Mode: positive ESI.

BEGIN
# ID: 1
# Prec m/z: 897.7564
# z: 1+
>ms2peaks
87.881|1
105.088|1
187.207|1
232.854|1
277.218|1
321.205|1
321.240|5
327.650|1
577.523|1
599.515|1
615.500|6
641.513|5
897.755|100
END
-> Best ion formula, uncertain: C55H102NaO7+. This scan alone may not settle the call. It comes off at 921 s. CE 25.

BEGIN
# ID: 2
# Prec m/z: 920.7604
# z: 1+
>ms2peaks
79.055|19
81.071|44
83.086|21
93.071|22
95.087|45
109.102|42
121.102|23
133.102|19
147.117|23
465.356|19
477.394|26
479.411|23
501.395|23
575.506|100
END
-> Fragments with one fitting formula: 133.102 C10H13+, 121.102 C9H13+, 109.102 C8H13+, 95.087 C7H11+, 93.071 C7H9+, 83.086 C6H11+, 81.071 C6H9+, 79.055 C6H7+. It comes off at 935 s. CE 25.

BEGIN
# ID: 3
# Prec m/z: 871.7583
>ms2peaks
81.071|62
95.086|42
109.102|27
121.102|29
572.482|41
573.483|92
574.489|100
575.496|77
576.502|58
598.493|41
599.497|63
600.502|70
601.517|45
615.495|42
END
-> The ion is C55H100NO6+. Likely class: Glycerolipids. What was isolated is the M+1 isotope of that ion. Estimated probability 0.96. It comes off at 947 s. CE 25.

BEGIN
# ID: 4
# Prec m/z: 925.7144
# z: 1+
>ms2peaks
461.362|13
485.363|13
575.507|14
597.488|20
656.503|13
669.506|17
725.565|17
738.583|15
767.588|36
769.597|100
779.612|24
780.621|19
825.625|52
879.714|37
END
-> Losses from the precursor: CH2O2 to 879.714. It comes off at 930 s. CE 25.

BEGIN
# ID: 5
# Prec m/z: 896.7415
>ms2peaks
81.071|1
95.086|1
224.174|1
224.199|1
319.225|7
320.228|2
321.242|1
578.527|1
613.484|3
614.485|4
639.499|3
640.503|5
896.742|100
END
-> The ion is C55H100NaO7+. What was isolated is the M+1 isotope of that ion. It comes off at 942 s. CE 25.

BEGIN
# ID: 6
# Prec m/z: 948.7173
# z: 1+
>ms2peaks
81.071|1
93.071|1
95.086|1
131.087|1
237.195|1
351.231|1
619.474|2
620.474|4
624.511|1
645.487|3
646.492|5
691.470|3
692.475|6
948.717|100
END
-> Fragments with one fitting formula: 131.087 C10H11+, 95.086 C7H11+, 93.071 C7H9+, 81.071 C6H9+. It comes off at 947 s. CE 25.

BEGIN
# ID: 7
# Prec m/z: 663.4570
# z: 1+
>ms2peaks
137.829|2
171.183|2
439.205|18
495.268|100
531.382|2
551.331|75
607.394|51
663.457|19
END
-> Tentatively Tris(2,4-di-tert-butylphenyl)phosphate, CC(C)(C)c1ccc(OP(=O)(Oc2ccc(C(C)(C)C)cc2C(C)(C)C)Oc2ccc(C(C)(C)C)cc2C(C)(C)C)c(C(C)(C)C)c1 (C42H63O4P, [M+H]+). It comes off at 918 s. CE 25.

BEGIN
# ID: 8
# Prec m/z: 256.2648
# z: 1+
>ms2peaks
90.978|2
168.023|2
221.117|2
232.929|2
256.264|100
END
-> Best ion formula, uncertain: C16H34NO+. It comes off at 907 s. CE 25.

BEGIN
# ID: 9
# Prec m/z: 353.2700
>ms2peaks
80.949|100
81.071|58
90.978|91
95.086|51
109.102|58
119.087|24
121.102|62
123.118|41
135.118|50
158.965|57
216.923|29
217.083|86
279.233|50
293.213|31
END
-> Fragments with one fitting formula: 135.118 C10H15+, 123.118 C9H15+, 121.102 C9H13+, 119.087 C9H11+, 109.102 C8H13+, 95.086 C7H11+, 81.071 C6H9+. It comes off at 909 s. CE 25.

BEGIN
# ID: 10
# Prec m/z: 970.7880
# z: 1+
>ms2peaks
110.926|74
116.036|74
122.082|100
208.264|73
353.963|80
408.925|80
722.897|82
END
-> Best ion formula, uncertain: C63H104NO6+. This scan alone may not settle the call. Much of the strong signal is not assigned to this ion. It comes off at 928 s. CE 25.

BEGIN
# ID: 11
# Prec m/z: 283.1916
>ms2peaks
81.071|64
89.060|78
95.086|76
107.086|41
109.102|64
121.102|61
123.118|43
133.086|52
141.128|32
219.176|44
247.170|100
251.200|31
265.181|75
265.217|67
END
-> Likely formula C16H26O4 ([M+H]+, ion C16H27O4+). Estimated probability 0.88. The spectrum may be mixed. It comes off at 906 s. CE 25.
Peak assignments: 219.176 C15H23O+; 141.128 C9H17O+; 123.118 C9H15+; 121.102 C9H13+; 109.102 C8H13+; 107.086 C8H11+; 95.086 C7H11+; 81.071 C6H9+

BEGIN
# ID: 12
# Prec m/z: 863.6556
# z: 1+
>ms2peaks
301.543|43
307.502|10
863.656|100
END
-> The ion is C53H92KO6+. Another ion of the same compound would help confirm this. It comes off at 944 s. CE 25.

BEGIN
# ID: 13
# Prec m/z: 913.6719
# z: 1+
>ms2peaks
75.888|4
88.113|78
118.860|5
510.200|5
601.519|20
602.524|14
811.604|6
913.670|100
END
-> The ion is C57H94KO6+. Another ion of the same compound would help confirm this. It comes off at 947 s. CE 25.

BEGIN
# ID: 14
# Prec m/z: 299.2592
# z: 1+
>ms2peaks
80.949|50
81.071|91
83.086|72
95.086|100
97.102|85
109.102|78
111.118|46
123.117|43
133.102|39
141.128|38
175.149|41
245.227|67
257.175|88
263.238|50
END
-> Likely formula C18H34O3 ([M+H]+, ion C18H35O3+). Estimated probability 0.77. The spectrum may be mixed. It comes off at 913 s. CE 25.
Structure candidates for C18H34O3 [M+H]+, most likely first: FA 18:1+1O, CCCCCCCCC1OC1CCCCCCCC(=O)O (0.11); 10-Oxooctadecanoic acid, CCCCCCCCC(=O)CCCCCCCCC(=O)O (0.05); 12-Oxooctadecanoic acid, CCCCCCC(=O)CCCCCCCCCCC(=O)O (0.04); not listed (0.80)
Peak assignments: 263.238 C18H31O+; 141.128 C9H17O+; 133.102 C10H13+; 123.117 C9H15+; 111.118 C8H15+; 109.102 C8H13+; 97.102 C7H13+; 95.086 C7H11+; 83.086 C6H11+; 81.071 C6H9+

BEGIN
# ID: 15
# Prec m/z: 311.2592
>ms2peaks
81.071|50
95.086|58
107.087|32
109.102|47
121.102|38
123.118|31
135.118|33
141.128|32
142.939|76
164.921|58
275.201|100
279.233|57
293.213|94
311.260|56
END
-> Best ion formula, uncertain: C19H35O3+. This spectrum alone may not be enough to confirm it. Estimated probability 0.73. The spectrum may be mixed. It comes off at 922 s. CE 25.
Peak assignments: 311.260 C19H35O3+ (precursor); 141.128 C9H17O+; 135.118 C10H15+; 123.118 C9H15+; 121.102 C9H13+; 109.102 C8H13+; 107.087 C8H11+; 95.086 C7H11+; 81.071 C6H9+

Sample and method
Species: Mus musculus
MS platform: Thermo Q Exactive Plus Orbitrap
Material: liver
Genotype: LBP overexpression knock-in (LBP KI/KI)
Treatment: high-fat diet
Time: 16 weeks
Method: positive mode, reversed phase C18
This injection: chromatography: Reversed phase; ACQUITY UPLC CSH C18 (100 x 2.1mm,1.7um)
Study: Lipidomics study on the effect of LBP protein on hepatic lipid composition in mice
